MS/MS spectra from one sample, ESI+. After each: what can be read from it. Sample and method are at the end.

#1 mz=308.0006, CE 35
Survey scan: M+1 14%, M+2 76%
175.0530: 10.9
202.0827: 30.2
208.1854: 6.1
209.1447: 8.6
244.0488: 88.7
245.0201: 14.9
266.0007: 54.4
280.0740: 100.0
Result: Likely inorganic or metal-containing ion. A better scan would help confirm this. tR 2.5 min.

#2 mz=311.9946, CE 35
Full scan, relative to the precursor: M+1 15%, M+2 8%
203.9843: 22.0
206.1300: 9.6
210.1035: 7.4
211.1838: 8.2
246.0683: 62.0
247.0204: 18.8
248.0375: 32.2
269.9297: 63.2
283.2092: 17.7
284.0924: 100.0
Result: Likely inorganic or metal-containing ion. A better scan would help confirm this. tR 2.5 min.

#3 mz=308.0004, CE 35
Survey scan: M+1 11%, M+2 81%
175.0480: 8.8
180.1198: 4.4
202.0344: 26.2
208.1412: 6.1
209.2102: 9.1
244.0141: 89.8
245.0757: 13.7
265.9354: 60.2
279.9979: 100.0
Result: Likely inorganic or metal-containing ion. A better scan would help confirm this. tR 2.5 min.

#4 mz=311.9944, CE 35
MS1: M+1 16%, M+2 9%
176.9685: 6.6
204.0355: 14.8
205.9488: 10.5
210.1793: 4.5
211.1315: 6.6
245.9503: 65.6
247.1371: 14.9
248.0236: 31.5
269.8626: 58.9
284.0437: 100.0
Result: Likely inorganic or metal-containing ion. A better scan would help confirm this. tR 2.5 min.

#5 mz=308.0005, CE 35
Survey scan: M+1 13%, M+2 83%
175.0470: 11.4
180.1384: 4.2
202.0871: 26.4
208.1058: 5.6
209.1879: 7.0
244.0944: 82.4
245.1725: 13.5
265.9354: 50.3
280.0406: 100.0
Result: Likely inorganic or metal-containing ion. A better scan would help confirm this. tR 2.6 min.

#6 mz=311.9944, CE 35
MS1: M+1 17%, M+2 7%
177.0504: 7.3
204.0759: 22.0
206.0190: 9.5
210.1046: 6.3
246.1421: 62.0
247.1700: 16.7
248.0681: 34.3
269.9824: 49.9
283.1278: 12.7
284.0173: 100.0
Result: Likely inorganic or metal-containing ion. A better scan would help confirm this. tR 2.6 min.

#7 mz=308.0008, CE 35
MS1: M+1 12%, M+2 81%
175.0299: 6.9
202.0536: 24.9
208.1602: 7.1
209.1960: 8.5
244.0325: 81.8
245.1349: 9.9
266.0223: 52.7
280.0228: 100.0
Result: Likely inorganic or metal-containing ion. A better scan would help confirm this. tR 2.6 min.

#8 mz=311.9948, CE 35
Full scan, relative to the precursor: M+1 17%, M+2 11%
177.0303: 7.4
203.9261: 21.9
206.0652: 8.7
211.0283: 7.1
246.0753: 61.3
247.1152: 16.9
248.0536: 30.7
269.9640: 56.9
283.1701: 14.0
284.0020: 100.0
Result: Likely inorganic or metal-containing ion. A better scan would help confirm this. tR 2.6 min.

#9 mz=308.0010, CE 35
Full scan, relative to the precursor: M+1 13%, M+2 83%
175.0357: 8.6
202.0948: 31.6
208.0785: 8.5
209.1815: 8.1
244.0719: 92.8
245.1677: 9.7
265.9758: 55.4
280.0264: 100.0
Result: Likely inorganic or metal-containing ion. A better scan would help confirm this. tR 2.6 min.

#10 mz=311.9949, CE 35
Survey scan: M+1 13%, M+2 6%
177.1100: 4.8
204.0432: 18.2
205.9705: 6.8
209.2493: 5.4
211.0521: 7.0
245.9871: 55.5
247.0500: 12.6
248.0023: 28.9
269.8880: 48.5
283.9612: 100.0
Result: Likely inorganic or metal-containing ion. A better scan would help confirm this. tR 2.6 min.

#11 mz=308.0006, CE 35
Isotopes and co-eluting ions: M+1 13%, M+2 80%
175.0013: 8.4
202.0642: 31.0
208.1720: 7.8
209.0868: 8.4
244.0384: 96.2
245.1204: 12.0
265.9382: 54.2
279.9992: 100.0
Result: Likely inorganic or metal-containing ion. A better scan would help confirm this. tR 2.6 min.

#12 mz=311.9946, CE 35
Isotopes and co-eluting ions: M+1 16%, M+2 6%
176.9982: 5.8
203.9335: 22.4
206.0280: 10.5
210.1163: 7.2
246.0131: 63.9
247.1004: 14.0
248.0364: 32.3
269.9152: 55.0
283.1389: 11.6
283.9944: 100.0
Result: Likely inorganic or metal-containing ion. A better scan would help confirm this. tR 2.7 min.

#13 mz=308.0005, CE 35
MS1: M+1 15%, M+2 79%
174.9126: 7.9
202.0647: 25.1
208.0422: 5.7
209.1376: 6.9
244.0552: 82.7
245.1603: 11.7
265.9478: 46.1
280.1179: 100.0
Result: Likely inorganic or metal-containing ion. A better scan would help confirm this. tR 2.7 min.

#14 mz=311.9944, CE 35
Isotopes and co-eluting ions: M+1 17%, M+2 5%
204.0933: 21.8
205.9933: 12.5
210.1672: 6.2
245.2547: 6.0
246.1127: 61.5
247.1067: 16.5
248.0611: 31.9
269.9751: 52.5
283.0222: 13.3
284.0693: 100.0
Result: Likely inorganic or metal-containing ion. A better scan would help confirm this. tR 2.7 min.

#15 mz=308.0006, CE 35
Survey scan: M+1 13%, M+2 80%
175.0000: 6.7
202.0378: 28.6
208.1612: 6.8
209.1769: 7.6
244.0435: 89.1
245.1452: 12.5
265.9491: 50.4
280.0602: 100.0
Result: Likely inorganic or metal-containing ion. A better scan would help confirm this. tR 2.7 min.

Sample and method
Source given for the study: Brassica oleracea var. capitata
MS platform: LTQ-FT (Thermo Fisher Scientific)
This injection: organism: Brassica oleracea var. capitata; tissue: leaf; cultivar: Kinkei201gou
Study: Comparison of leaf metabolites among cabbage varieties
